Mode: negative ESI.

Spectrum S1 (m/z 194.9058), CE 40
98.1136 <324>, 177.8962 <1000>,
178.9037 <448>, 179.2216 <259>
Reads as inorganic or metal-containing ion. Observed at 5.7 min.

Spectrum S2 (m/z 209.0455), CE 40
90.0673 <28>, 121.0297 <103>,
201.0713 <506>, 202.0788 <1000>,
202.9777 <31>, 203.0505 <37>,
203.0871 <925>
Best ion formula, uncertain: C10H9O5-. Some main peaks are unassigned, so the spectrum may be mixed. The spectrum may be mixed. Observed at 5.7 min.

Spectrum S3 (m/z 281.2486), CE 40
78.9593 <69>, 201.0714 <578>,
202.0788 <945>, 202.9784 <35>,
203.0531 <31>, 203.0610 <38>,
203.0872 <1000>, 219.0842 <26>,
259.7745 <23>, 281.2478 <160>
The ion is C18H33O2-. Some main peaks are unassigned, so the spectrum may be mixed. Observed at 5.7 min.

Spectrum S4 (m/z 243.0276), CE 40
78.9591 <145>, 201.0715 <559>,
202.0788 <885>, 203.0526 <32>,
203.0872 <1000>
Best ion formula, uncertain: C6H12O8P-. Some main peaks are unassigned, so the spectrum may be mixed. Observed at 5.8 min.

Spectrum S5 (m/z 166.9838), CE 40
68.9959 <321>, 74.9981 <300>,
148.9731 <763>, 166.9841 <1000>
Reads as inorganic or metal-containing ion. This scan alone may not settle the call. Observed at 5.8 min.

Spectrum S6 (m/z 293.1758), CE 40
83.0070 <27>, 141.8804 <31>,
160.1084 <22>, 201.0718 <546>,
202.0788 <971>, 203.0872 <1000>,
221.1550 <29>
Best ion formula, uncertain: C17H25O4-. Some main peaks are unassigned, so the spectrum may be mixed. Observed at 5.8 min.

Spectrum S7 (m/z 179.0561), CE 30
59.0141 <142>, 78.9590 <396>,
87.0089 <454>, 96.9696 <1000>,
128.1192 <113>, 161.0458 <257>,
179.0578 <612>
The ion is C6H11O6-. Observed at 5.8 min.

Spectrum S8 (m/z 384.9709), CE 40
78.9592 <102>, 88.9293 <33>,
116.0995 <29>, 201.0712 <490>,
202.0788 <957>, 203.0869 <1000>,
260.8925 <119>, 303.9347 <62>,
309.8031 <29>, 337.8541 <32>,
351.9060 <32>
Candidate ion formulas, none certain: C16H11Cl2O5S- (score 0.24, explains 73%). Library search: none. Observed at 5.8 min.

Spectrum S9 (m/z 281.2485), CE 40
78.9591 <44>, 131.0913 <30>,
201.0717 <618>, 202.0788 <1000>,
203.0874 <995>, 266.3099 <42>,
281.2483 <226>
The ion is C18H33O2-. Some main peaks are unassigned, so the spectrum may be mixed. Observed at 5.8 min.

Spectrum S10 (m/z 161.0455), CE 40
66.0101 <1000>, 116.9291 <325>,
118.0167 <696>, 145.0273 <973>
Best ion formula, uncertain: C6H9O5-. Another ion of the same compound would help confirm this. The spectrum may be mixed. Observed at 5.9 min.

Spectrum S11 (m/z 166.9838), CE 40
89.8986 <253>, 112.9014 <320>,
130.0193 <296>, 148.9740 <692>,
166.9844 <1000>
Reads as inorganic or metal-containing ion. Observed at 5.9 min.

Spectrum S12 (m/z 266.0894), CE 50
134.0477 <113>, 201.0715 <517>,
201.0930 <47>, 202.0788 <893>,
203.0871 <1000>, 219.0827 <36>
Best ion formula, uncertain: C10H12N5O4-. Some main peaks are unassigned, so the spectrum may be mixed. Observed at 5.9 min.

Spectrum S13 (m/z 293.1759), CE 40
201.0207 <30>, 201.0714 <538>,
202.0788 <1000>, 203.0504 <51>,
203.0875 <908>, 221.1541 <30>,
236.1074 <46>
Best ion formula, uncertain: C17H25O4-. Some main peaks are unassigned, so the spectrum may be mixed. Observed at 5.9 min.

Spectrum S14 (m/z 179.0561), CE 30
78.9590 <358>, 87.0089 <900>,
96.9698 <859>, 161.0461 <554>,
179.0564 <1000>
Best ion formula, uncertain: C6H11O6-. Observed at 5.9 min.
Candidates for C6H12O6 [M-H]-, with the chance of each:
myo-Inositol, OC1C(O)C(O)C(O)C(O)C1O 0.17
none of these 0.83
Peak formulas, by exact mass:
179.0564 C6H11O6- (precursor)
161.0461 C6H9O5- loss of H2O
87.0089 C3H3O3- loss of C3H8O3

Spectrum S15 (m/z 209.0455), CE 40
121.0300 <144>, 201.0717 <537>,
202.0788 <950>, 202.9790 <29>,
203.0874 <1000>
Likely formula C10H10O5 ([M-H]-, ion C10H9O5-). Some main peaks are unassigned, so the spectrum may be mixed. The spectrum may be mixed. Observed at 5.9 min.

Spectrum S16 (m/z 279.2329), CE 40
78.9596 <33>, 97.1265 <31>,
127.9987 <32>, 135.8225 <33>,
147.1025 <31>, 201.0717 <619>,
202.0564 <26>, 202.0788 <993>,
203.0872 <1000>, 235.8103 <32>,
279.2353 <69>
Best ion formula, uncertain: C18H31O2-. Some main peaks are unassigned, so the spectrum may be mixed. Observed at 5.9 min.

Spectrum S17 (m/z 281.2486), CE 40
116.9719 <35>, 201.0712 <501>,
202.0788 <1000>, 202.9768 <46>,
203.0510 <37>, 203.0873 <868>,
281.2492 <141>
The ion is C18H33O2-. Some main peaks are unassigned, so the spectrum may be mixed. Observed at 5.9 min.

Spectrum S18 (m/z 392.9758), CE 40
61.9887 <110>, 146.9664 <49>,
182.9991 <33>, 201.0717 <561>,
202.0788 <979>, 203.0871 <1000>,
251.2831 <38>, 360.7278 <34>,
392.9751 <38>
Candidate ion formulas, none certain: C18H11Cl2O4S- (score 0.21, explains 76%). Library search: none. Observed at 5.9 min.

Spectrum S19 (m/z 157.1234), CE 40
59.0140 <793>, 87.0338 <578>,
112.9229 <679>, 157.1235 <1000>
Likely formula C9H18O2 ([M-H]-, ion C9H17O2-). The spectrum may be mixed. Observed at 5.9 min.

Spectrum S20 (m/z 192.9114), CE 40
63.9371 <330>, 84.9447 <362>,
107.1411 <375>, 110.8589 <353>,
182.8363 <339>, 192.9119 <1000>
Reads as inorganic or metal-containing ion. The spectrum may be mixed. Observed at 6.0 min.

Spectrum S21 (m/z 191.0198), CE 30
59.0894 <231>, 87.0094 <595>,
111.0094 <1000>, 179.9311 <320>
Likely Citric acid, O=C(O)CC(O)(CC(=O)O)C(=O)O or a close isomer (C6H8O7, [M-H]-). Observed at 6.0 min.
Candidates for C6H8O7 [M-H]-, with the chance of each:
Citric acid, O=C(O)CC(O)(CC(=O)O)C(=O)O 0.49
2-(dioxiran-3-ylmethyl)-2-hydroxybutanedioic acid, O=C(O)CC(O)(CC1OO1)C(=O)O 0.09
2-(1-hydroperoxyethenyl)-2-hydroxybutanedioic acid, C=C(OO)C(O)(CC(=O)O)C(=O)O 0.04
none of these 0.38
Peak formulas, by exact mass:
111.0094 C5H3O3- loss of CH4O4
87.0094 C3H3O3-

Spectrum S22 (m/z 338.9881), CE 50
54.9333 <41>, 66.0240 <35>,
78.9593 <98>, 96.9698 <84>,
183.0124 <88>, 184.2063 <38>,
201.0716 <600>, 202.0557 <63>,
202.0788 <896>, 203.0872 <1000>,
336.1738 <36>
Best ion formula, uncertain: C6H13O12P2-. Some main peaks are unassigned, so the spectrum may be mixed. Observed at 6.0 min.

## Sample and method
MS platform: Thermo Orbitrap Exploris 120
Preparation in this study: 25 mg colon homogenized in 80% methanol, extracted at -20°C, dried, reconstituted; HILIC (Atlantis BEH Z-HILIC) LC-MS on Orbitrap Exploris 120, negative ESI, m/z 70-1050; pooled QC.
Method: QC scan range m/z 150-400
Run type: pooled QC
This injection: chromatography: HILIC; Atlantis Premier BEH Z-HILIC Column (2.1 × 100 mm, 1.7 μm); material: Colon
Dataset: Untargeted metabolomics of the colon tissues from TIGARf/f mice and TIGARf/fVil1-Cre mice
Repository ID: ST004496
